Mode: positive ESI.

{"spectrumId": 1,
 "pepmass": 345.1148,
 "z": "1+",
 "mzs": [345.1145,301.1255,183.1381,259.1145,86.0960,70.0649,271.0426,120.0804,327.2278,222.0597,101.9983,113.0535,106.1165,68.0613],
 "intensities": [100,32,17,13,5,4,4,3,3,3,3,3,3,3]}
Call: Precursor loses CO2 to 301.1255, C3H2O3 to 259.1145. By mass alone: 120.0804 C8H10N+, 86.0960 C5H12N+, 70.0649 C4H8N+. Retention time: 4.4 min.

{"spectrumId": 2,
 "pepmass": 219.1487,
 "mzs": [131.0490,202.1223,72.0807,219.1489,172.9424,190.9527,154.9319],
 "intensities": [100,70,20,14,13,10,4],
 "ion": ["C9H7O+","C13H16NO+","C4H10N+","precursor","","",""]}
Call: Likely Cinnamoyl putrescin, NCCCCNC(=O)C=Cc1ccccc1 or a close isomer (C13H18N2O, [M+H]+). Retention time: 4.5 min.
Possible structures for C13H18N2O [M+H]+ (probability): Cinnamoyl putrescin, NCCCCNC(=O)C=Cc1ccccc1, p=48% | other, p=52%

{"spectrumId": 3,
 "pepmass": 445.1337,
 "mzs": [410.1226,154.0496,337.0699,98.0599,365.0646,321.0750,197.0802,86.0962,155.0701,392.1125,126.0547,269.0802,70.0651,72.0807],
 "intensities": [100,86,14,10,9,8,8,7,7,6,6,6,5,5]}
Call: Ion formula C19H25O12+; adduct and structure open. Another ion of the same compound would help confirm this. Much of the strong signal is not assigned to this ion. Retention time: 4.6 min.

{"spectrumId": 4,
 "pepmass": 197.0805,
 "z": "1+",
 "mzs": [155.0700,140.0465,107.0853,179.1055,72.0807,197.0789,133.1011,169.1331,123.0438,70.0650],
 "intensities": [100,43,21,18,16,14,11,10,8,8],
 "ion": ["C8H11O3+","C7H8O3+•","C8H11+","","","precursor","","","C7H7O2+",""]}
Call: [M+H]+ of C10H12O4; a weak lead is 3',5'-Dimethoxy-4'-hydroxyacetophenone, COc1cc(C(C)=O)cc(OC)c1O or something close to it. Likely class: Organooxygen compounds. Retention time: 4.6 min.
Possible structures for C10H12O4 [M+H]+ (probability): 3',5'-Dimethoxy-4'-hydroxyacetophenone, COc1cc(C(C)=O)cc(OC)c1O, p=26% | 1-(3-hydroxy-4,5-dimethoxyphenyl)ethanone, COc1cc(C(C)=O)cc(O)c1OC, p=3% | other, p=71%

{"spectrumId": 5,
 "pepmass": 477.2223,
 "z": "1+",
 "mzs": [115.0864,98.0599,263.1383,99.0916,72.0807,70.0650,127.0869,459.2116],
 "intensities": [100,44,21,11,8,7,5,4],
 "ion": ["C5H11N2O+","C5H8NO+","C14H19N2O3+","C5H11N2+","C4H10N+","C4H8N+","C6H11N2O+","C24H31N2O7+"]}
Call: Ion C24H33N2O8+, likely [M+H]+ of C24H32N2O8; structure open. Retention time: 4.6 min.

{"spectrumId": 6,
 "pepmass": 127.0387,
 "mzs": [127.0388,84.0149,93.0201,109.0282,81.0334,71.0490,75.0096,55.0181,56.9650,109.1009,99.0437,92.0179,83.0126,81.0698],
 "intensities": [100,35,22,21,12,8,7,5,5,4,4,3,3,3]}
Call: Ion formula C6H7O3+; adduct and structure open. Retention time: 4.6 min.

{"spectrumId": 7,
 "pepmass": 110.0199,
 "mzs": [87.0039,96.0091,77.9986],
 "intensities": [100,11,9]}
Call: Reads as magnesium adduct ion (MgC2H4N3O+). This scan alone may not settle the call. Retention time: 4.6 min.

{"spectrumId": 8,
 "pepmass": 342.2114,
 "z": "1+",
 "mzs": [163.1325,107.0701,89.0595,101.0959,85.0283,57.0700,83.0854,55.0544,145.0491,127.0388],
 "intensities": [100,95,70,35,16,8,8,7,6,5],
 "ion": ["C8H19O3+","C4H11O3+","C4H9O2+","C6H13O+","C4H5O2+","C4H9+","C6H11+","C4H7+","C6H9O4+","C6H7O3+"]}
Call: Likely CCCCOCCOCCOC1OC(CO)C(O)C(O)C1O or a close isomer (C14H28O8, [M+NH4]+). Likely class: Organooxygen compounds. Retention time: 4.7 min.
Possible structures for C14H28O8 [M+NH4]+ (probability): CCCCOCCOCCOC1OC(CO)C(O)C(O)C1O, p=74% | other, p=26%

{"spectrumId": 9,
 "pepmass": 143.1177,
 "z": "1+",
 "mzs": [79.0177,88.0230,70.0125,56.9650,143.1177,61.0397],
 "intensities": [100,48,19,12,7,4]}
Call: Ion formula C7H15N2O+; adduct and structure open. This scan alone may not settle the call. Much of the strong signal is not assigned to this ion. Retention time: 4.7 min.

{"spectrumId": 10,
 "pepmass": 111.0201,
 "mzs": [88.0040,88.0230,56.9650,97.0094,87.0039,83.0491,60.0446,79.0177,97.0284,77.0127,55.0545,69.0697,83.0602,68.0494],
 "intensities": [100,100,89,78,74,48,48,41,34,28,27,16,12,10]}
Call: Unknown. Retention time: 4.8 min.

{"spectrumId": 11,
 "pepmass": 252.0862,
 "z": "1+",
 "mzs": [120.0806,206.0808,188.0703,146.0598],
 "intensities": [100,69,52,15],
 "ion": ["C8H10N+ phenylalanine immonium","C11H12NO3+","C11H10NO2+","C9H8NO+"]}
Call: [M+H]+ of C12H13NO5, probably n-carboxyacetyl-d-phenylalanine, O=C(O)CC(=O)NC(Cc1ccccc1)C(=O)O. Retention time: 4.8 min.
Possible structures for C12H13NO5 [M+H]+ (probability): n-carboxyacetyl-d-phenylalanine, O=C(O)CC(=O)NC(Cc1ccccc1)C(=O)O, p=75% | other, p=25%

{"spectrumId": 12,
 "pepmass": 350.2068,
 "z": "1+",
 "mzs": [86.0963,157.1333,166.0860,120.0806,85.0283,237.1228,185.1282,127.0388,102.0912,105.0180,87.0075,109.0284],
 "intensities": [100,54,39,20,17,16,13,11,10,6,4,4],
 "ion": ["C5H12N+","C8H17N2O+","C9H12NO2+","C8H10N+","C4H5O2+","C12H17N2O3+","C9H17N2O2+","C6H7O3+","C5H12NO+","C3H5O4+","C3H3O3+","C6H5O2+"]}
Call: Likely Ile-Ala-Phe, CCC(C)C(N)C(=O)NC(C)C(=O)NC(Cc1ccccc1)C(=O)O or a close isomer (C18H27N3O4, [M+H]+). Retention time: 4.8 min.
Possible structures for C18H27N3O4 [M+H]+ (probability): Ile-Ala-Phe, CCC(C)C(N)C(=O)NC(C)C(=O)NC(Cc1ccccc1)C(=O)O, p=71% | Leu-Ala-Phe, CC(C)CC(N)C(=O)NC(C)C(=O)NC(Cc1ccccc1)C(=O)O, p=6% | other, p=23%

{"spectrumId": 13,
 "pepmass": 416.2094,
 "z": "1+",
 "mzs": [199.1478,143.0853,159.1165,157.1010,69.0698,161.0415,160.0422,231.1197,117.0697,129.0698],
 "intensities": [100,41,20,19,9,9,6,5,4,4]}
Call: Formula candidates: C20H34NO6S+ 0.86. Assuming C20H34NO6S+: fragments: 199.1478 C15H19+, 161.0415 C10H9S+, 160.0422 C6H10NO2S+, 159.1165 C12H15+, 157.1010 C12H13+, 143.0853 C11H11+, 129.0698 C10H9+, 117.0697 C9H9+, 69.0698 C5H9+. Retention time: 4.8 min.

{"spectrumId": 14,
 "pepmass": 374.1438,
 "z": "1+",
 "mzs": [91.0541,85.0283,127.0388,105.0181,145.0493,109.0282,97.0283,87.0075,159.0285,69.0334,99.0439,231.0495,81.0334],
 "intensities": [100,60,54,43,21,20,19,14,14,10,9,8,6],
 "ion": ["C7H7+","C4H5O2+","C6H7O3+","C3H5O4+","C6H9O4+","C6H5O2+","C5H5O2+","C3H3O3+","C6H7O5+","C4H5O+","C5H7O2+","C9H11O7+","C5H5O+"]}
Call: [M+NH4]+ of C16H20O9; a weak lead is O=C(O)CC(=O)OCC1OC(OCc2ccccc2)C(O)C(O)C1O or something close to it. Retention time: 4.9 min.
Possible structures for C16H20O9 [M+NH4]+ (probability): O=C(O)CC(=O)OCC1OC(OCc2ccccc2)C(O)C(O)C1O, p=56% | other, p=44%

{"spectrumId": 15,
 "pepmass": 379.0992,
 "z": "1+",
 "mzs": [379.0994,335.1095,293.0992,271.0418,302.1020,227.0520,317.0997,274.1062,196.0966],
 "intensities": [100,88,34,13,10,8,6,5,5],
 "ion": ["precursor","C15H20NaO7+","C13H18NaO6+","C9H12NaO8+","","C8H12NaO6+","C15H18NaO6+","",""]}
Call: [M+Na]+ of C16H20O9; a weak lead is O=C(O)CC(=O)OCC1OC(OCc2ccccc2)C(O)C(O)C1O or something close to it. Retention time: 4.9 min.
Possible structures for C16H20O9 [M+Na]+ (probability): O=C(O)CC(=O)OCC1OC(OCc2ccccc2)C(O)C(O)C1O, p=54% | Cc1ccc(OC2OC(COC(=O)CC(=O)O)C(O)C(O)C2O)cc1 (in silico), p=3% | other, p=43%

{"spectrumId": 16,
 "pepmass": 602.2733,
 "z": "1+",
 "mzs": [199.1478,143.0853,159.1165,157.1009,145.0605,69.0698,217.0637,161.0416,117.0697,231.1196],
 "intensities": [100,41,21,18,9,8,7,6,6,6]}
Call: By mass alone: 159.1165 C12H15+, 157.1009 C12H13+, 145.0605 C5H9N2O3+, 143.0853 C11H11+, 117.0697 C9H9+, 69.0698 C5H9+. Retention time: 5.0 min.

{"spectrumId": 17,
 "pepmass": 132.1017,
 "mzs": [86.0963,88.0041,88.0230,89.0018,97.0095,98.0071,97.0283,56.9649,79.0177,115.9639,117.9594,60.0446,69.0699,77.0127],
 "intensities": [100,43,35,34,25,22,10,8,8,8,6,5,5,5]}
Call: Ion C6H14NO2+, likely [M+H]+ of C6H13NO2; structure open. Much of the strong signal is not assigned to this ion. Retention time: 5.0 min.

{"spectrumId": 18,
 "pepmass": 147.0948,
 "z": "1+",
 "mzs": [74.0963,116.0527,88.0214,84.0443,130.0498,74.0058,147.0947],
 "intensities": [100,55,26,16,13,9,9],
 "ion": ["C4H12N+ (*N(CC)CC)","C5H10NS+","C3H6NS+","","","C2H4NS+","precursor"]}
Call: [M+H]+ of C6H14N2S, probably 1,1-diethyl-3-methylthiourea, CCN(CC)C(=S)NC. Retention time: 5.0 min.
Possible structures for C6H14N2S [M+H]+ (probability): 1,1-diethyl-3-methylthiourea, CCN(CC)C(=S)NC, p=73% | other, p=27%

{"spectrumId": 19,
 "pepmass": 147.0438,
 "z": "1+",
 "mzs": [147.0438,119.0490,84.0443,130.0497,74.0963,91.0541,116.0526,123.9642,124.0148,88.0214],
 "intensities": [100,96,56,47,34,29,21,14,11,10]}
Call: Ion formula C9H7O2+; adduct and structure open. Possibly formed in the source. Retention time: 5.0 min.

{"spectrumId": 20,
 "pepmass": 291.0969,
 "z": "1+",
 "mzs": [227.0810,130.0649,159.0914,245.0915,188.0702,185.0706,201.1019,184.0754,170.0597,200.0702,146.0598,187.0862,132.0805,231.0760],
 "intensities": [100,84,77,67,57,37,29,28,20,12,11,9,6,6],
 "ion": ["C13H11N2O2+","C9H8N+","C10H11N2+","C13H13N2O3+","C11H10NO2+","C11H9N2O+","C12H13N2O+","C12H10NO+","C11H8NO+","C12H10NO2+","C9H8NO+","C11H11N2O+","C9H10N+","C12H11N2O3+"]}
Call: [M+H]+ of C14H14N2O5; best candidate, uncertain: Malonyltryptophan, O=C(O)CC(=O)NC(Cc1c[nH]c2ccccc12)C(=O)O. Retention time: 5.2 min.
Possible structures for C14H14N2O5 [M+H]+ (probability): Malonyltryptophan, O=C(O)CC(=O)NC(Cc1c[nH]c2ccccc12)C(=O)O, p=68% | other, p=32%

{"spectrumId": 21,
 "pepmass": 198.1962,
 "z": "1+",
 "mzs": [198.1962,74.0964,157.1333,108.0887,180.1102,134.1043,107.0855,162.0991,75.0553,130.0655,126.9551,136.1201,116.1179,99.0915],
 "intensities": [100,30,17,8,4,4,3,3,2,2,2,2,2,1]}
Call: By mass alone: 116.1179 C5H14N3+, 74.0964 C4H12N+. Retention time: 5.2 min.

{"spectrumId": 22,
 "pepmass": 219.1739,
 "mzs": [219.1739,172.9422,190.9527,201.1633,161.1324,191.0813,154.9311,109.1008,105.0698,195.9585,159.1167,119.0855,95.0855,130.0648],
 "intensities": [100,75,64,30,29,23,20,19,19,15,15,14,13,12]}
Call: Ion formula C15H23O+; adduct and structure open. Retention time: 5.3 min.

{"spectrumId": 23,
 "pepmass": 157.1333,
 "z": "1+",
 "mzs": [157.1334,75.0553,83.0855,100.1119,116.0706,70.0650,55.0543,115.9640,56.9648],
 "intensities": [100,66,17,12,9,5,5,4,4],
 "ion": ["precursor","C2H7N2O+","C6H11+","C6H14N+","","C4H8N+","C4H7+","",""]}
Call: [M+H]+ of C8H16N2O; best candidate, uncertain: 1-cyclohexyl-3-methylurea, CNC(=O)NC1CCCCC1. Retention time: 5.3 min.
Possible structures for C8H16N2O [M+H]+ (probability): 1-cyclohexyl-3-methylurea, CNC(=O)NC1CCCCC1, p=59% | other, p=41%

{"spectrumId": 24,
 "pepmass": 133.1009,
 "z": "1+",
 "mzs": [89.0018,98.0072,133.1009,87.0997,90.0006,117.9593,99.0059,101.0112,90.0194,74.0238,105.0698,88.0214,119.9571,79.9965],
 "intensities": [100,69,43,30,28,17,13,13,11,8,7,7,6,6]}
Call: Ion formula C10H13+; adduct and structure open. Possibly formed in the source. Much of the strong signal is not assigned to this ion. Retention time: 5.3 min.

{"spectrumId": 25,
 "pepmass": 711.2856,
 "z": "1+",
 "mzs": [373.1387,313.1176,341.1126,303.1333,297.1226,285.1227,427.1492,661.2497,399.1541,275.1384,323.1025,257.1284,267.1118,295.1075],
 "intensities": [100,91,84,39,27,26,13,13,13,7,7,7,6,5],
 "ion": ["C19H21N2O6+","C17H17N2O4+","C18H17N2O5+","C16H19N2O4+","C17H17N2O3+","C16H17N2O3+","C22H23N2O7+","C34H37N4O10+","C21H23N2O6+","C15H19N2O3+","C18H15N2O4+","C15H17N2O2+","C16H15N2O2+","C17H15N2O3+"]}
Call: Ion formula probably C35H43N4O12+. Retention time: 5.4 min.

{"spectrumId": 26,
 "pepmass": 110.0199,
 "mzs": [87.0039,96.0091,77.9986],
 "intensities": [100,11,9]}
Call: Reads as magnesium adduct ion (MgC2H4N3O+). This scan alone may not settle the call. Retention time: 5.4 min.

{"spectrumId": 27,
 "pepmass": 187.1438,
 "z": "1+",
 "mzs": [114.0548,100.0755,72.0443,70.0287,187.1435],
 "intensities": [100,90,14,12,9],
 "ion": ["C5H8NO2+ (*C(=O)N1CCOCC1)","C5H10NO+ methylene-morpholinium","C3H6NO+","C3H4NO+","precursor"]}
Call: [M+H]+ of C9H18N2O2, probably N,N-diethylmorpholine-4-carboxamide, CCN(CC)C(=O)N1CCOCC1. Retention time: 5.4 min.
Possible structures for C9H18N2O2 [M+H]+ (probability): N,N-diethylmorpholine-4-carboxamide, CCN(CC)C(=O)N1CCOCC1, p=77% | other, p=23%

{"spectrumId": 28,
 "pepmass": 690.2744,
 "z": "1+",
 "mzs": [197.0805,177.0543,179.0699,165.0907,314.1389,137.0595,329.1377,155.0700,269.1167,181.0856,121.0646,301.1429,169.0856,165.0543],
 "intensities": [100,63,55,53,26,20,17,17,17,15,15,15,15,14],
 "ion": ["C10H13O4+","C10H9O3+","C10H11O3+","C10H13O2+","C18H20NO4+","C8H9O2+","C19H21O5+","C8H11O3+","C17H17O3+","C10H13O3+","C8H9O+","C18H21O4+","C9H13O3+","C9H9O3+"]}
Call: Ion formula probably C34H44NO14+. Retention time: 5.4 min.

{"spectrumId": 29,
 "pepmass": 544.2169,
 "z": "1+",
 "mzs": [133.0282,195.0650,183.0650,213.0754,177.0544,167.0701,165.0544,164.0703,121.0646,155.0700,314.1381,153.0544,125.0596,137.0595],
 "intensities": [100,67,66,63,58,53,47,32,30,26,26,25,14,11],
 "ion": ["C8H5O2+","C10H11O4+","C9H11O4+","C10H13O5+","C10H9O3+","C9H11O3+","C9H9O3+","C9H10NO2+","C8H9O+","C8H11O3+","C18H20NO4+","C8H9O3+","C7H9O2+","C8H9O2+"]}
Call: Ion formula probably C28H34NO10+. Retention time: 5.4 min.

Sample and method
Organism or sample type: Nicotiana benthamiana
Acquired on: Q Exactive
Preparation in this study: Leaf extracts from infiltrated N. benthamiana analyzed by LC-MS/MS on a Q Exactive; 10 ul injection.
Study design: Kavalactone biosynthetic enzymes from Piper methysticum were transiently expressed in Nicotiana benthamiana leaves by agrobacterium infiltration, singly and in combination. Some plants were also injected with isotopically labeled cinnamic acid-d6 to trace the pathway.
Treatment: no labeled substrate
Material: leaf
Genotype: expressing PmSPS2
Dataset: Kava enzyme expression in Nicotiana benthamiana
